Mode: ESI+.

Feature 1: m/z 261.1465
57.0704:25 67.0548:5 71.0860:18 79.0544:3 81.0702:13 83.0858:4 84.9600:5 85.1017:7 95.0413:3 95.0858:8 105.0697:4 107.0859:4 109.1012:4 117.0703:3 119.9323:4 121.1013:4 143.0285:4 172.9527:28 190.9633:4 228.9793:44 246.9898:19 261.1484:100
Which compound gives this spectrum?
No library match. No formula scored well. By mass alone: 121.1013 C9H13+, 109.1012 C8H13+, 107.0859 C8H11+, 105.0697 C8H9+, 95.0858 C7H11+, 85.1017 C6H13+, 83.0858 C6H11+, 81.0702 C6H9+, 79.0544 C6H7+, 71.0860 C5H11+, 67.0548 C5H7+, 57.0704 C4H9+. tR 6.6 min.

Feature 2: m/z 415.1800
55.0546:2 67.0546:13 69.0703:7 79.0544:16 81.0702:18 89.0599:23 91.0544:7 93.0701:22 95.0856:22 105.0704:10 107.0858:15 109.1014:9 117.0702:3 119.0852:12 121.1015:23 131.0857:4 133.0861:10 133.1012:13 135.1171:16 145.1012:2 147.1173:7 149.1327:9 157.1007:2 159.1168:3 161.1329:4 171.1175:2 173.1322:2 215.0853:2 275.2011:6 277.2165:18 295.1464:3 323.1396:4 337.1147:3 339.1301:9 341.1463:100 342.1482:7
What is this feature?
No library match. Tentative formulas, best first: C16H31O12+, score 0.18. By mass alone: 149.1327 C11H17+, 147.1173 C11H15+, 135.1171 C10H15+, 133.1012 C10H13+, 133.0861 C6H13O3+, 121.1015 C9H13+, 119.0852 C9H11+, 109.1014 C8H13+, 107.0858 C8H11+, 105.0704 C8H9+, 95.0856 C7H11+, 93.0701 C7H9+, 91.0544 C7H7+, 89.0599 C4H9O2+, 81.0702 C6H9+, 79.0544 C6H7+, 69.0703 C5H9+, 67.0546 C5H7+. tR 6.9 min.

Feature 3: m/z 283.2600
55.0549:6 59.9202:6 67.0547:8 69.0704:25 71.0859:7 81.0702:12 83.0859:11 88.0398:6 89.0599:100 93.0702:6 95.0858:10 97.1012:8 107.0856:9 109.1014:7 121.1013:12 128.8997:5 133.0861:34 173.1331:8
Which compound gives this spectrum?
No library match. No formula scored well. By mass alone: 83.0859 C6H11+, 81.0702 C6H9+, 71.0859 C5H11+, 69.0704 C5H9+, 67.0547 C5H7+, 55.0549 C4H7+. tR 7.0 min.

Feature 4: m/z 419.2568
55.0547:5[C4H7+] 67.0548:5[C5H7+] 69.0703:19[C5H9+] 81.0700:24[C6H9+] 83.0856:10[C6H11+] 95.0855:20[C7H11+] 97.1015:8[C7H13+] 98.9842:35[H4O4P+] 109.1016:6[C8H13+] 111.0805:4 111.1172:4 121.1013:23[C9H13+] 128.9249:4 132.9952:4 135.1168:10[C10H15+] 149.1324:7[C11H17+] 155.0105:100[C3H8O5P+] 253.8127:4 265.2532:9[C18H33O+] 275.2294:4 278.1061:4 312.1161:4
Best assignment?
Tentatively CPA(18:1(9Z)/0:0), CCCCCCCCC=CCCCCCCCC(=O)OCC1COP(=O)(O)O1 or a related isomer (C21H39O6P, [M+H]+). Likely class: Glycerophospholipids. tR 7.1 min.

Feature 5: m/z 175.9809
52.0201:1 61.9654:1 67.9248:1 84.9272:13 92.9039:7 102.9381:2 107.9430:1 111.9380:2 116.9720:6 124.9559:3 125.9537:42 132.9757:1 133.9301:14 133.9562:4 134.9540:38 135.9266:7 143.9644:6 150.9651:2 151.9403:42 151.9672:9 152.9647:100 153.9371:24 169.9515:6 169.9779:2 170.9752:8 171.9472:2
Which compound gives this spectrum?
Reads as inorganic or metal-containing ion. tR 7.2 min.

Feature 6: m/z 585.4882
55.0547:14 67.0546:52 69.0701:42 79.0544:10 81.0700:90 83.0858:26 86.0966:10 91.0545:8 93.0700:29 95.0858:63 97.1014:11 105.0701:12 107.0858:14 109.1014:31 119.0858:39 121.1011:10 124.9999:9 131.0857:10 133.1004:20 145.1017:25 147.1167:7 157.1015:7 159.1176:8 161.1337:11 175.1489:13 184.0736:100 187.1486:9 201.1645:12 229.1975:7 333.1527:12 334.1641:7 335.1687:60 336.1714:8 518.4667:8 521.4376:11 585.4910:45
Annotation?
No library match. No formula scored well. By mass alone: 159.1176 C12H15+, 157.1015 C12H13+, 147.1167 C11H15+, 145.1017 C11H13+, 131.0857 C10H11+, 121.1011 C9H13+, 119.0858 C9H11+, 109.1014 C8H13+, 107.0858 C8H11+, 105.0701 C8H9+, 97.1014 C7H13+, 95.0858 C7H11+, 93.0700 C7H9+, 91.0545 C7H7+, 86.0966 C5H12N+, 83.0858 C6H11+, 81.0700 C6H9+, 79.0544 C6H7+, 69.0701 C5H9+, 67.0546 C5H7+, 55.0547 C4H7+. tR 7.3 min.

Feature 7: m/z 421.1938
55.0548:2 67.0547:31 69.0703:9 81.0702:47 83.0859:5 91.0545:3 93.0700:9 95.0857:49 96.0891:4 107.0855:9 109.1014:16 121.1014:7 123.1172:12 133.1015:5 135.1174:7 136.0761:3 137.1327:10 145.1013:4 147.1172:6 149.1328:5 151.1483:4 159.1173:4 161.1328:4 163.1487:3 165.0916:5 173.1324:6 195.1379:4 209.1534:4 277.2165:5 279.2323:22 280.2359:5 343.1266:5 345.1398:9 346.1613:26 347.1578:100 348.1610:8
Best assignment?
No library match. Tentative formulas, best first: C16H29N4O9+, score 0.35. Mass differences fit C2H5NO2 to 346.1613. By mass alone: 173.1324 C13H17+, 147.1172 C11H15+, 137.1327 C10H17+, 135.1174 C10H15+, 123.1172 C9H15+, 121.1014 C9H13+, 109.1014 C8H13+, 107.0855 C8H11+, 95.0857 C7H11+, 93.0700 C7H9+, 83.0859 C6H11+, 81.0702 C6H9+, 69.0703 C5H9+, 67.0547 C5H7+. tR 7.3 min.

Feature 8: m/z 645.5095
55.0548:29[C4H7+] 57.0704:13[C4H9+] 67.0547:73[C5H7+] 69.0703:41[C5H9+] 71.0859:38[C5H11+] 79.0546:28[C6H7+] 81.0701:100[C6H9+] 83.0859:31[C6H11+] 91.0544:18[C7H7+] 93.0699:59[C7H9+] 95.0857:88[C7H11+] 97.1012:51[C7H13+] 99.0807:30[C6H11O+] 105.0700:32[C8H9+] 107.0855:49[C8H11+] 109.1014:46[C8H13+] 119.0856:39[C9H11+] 121.1013:46[C9H13+] 123.1171:20[C9H15+] 125.0964:55[C8H13O+] 131.0861:19[C10H11+] 133.1013:30[C10H13+] 135.1171:24[C10H15+] 145.1013:28[C11H13+] 147.1169:27[C11H15+] 149.1326:24[C11H17+] 153.0912:8[C9H13O2+] 161.1327:25[C12H17+] 173.1330:14[C13H17+] 175.1487:27[C13H19+] 201.1644:9[C15H21+] 203.1281:20[C10H19O4+] 277.2165:21[C18H29O2+] 337.2739:47[C21H37O3+] 447.3460:15[C28H47O4+] 645.5074:20[precursor]
Best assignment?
Tentative composition C40H69O6+. tR 7.4 min.

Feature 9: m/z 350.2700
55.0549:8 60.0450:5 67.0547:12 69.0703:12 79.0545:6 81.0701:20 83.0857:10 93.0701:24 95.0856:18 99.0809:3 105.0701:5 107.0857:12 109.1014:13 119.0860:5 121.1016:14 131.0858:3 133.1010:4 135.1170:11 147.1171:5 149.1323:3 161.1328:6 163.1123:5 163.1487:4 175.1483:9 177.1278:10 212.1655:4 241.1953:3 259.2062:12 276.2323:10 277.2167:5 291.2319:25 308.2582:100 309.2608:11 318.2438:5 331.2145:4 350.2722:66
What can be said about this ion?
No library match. Tentative formulas, best first: C21H36NO3+, score 0.86. The first would be C21H35NO3 as [M+H]+. Assuming C21H36NO3+: peaks explained: 318.2438 C20H32NO2+, 308.2582 C19H34NO2+, 291.2319 C19H31O2+, 277.2167 C18H29O2+, 276.2323 C18H30NO+, 259.2062 C18H27O+, 212.1655 C12H22NO2+, 177.1278 C12H17O+, 175.1483 C13H19+, 163.1123 C11H15O+, 161.1328 C12H17+, 147.1171 C11H15+, 135.1170 C10H15+, 121.1016 C9H13+, 119.0860 C9H11+, 109.1014 C8H13+, 107.0857 C8H11+, 105.0701 C8H9+, 95.0856 C7H11+, 93.0701 C7H9+, 83.0857 C6H11+, 81.0701 C6H9+, 79.0545 C6H7+, 69.0703 C5H9+, 67.0547 C5H7+, 60.0450 C2H6NO+, 55.0549 C4H7+. Mass differences fit C3H9NO2 to 259.2062. tR 7.4 min.

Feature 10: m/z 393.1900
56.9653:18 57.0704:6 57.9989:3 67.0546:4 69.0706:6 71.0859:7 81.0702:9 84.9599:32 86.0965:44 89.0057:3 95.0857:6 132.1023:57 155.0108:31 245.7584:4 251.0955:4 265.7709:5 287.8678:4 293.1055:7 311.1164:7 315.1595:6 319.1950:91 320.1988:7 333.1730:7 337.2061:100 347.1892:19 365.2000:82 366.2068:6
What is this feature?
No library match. No formula scored well. By mass alone: 132.1023 C6H14NO2+, 95.0857 C7H11+, 86.0965 C5H12N+, 81.0702 C6H9+, 71.0859 C5H11+, 69.0706 C5H9+, 57.0704 C4H9+. tR 7.5 min.

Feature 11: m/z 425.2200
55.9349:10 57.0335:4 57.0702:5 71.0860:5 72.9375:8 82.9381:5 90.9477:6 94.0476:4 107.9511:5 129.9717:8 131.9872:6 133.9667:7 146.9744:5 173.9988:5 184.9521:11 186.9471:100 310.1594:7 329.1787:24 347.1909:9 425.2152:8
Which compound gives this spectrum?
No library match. No formula scored well. By mass alone: 71.0860 C5H11+, 57.0702 C4H9+. tR 7.6 min.

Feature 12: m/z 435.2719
50.0101:5 56.0349:7 95.0857:11[C7H11+] 98.9843:9 100.0491:8 112.9999:10 169.0264:14 177.0269:6 375.2518:54[C21H36NaO4+] 435.2703:100[precursor]
Annotation?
Tentative composition C23H40NaO6+. tR 7.7 min.

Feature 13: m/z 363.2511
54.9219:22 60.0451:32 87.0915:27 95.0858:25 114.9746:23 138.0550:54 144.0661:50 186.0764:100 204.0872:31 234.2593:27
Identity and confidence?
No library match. No formula scored well. By mass alone: 144.0661 C6H10NO3+, 95.0858 C7H11+, 87.0915 C4H11N2+, 60.0451 C2H6NO+. tR 7.7 min.

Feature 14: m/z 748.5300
67.0547:9[C5H7+] 79.0544:8[C6H7+] 81.0702:20[C6H9+] 86.0968:11[C5H12N+] 90.9356:5 95.0858:12[C7H11+] 107.0853:5[C8H11+] 119.0854:8[C9H11+] 131.0859:5[C10H11+] 133.1009:8[C10H13+] 135.1170:6[C10H15+] 184.0737:100[C5H15NO4P+] 361.2749:27[C23H37O3+] 383.6786:6 388.2623:10
Best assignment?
Tentative composition C43H75NO7P+. This scan alone may not settle the call. tR 8.5 min.

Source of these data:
Species: Mus musculus
MS platform: Q Exactive
Run details: method: reverse phase C18, positive ESI, Q Exactive; extract: methanol-water (1:1); material: stomach
Study: ABX 3D Mouse Plates 1-16
Keywords: 3DMouse
